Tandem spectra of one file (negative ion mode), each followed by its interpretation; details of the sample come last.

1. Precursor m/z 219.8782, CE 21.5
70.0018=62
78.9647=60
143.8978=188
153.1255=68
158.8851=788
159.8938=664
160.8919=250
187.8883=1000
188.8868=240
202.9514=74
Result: Likely inorganic or metal-containing ion. Elutes at 705 s.

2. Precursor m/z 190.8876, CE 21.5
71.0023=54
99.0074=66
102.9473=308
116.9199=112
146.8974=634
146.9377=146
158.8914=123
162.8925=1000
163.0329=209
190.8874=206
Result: Likely inorganic or metal-containing ion. The spectrum may be mixed. Elutes at 705 s.

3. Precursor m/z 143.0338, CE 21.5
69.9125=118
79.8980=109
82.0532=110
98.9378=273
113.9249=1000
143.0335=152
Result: Likely inorganic or metal-containing ion. A better scan would help confirm this. The spectrum may be mixed. Elutes at 705 s.

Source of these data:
Species: Solanum lycopersicum
Instrument: Thermo Q Exactive Plus Orbitrap
Study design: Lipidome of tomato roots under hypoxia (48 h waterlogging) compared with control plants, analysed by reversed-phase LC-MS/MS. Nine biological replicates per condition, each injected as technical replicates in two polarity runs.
This injection: method: C30 reversed phase, negative mode; extract: isopropanol/chloroform/methanol lipid extraction; material: roots; strain: Moneymaker; treatment: hypoxia (48 h waterlogging)
Title: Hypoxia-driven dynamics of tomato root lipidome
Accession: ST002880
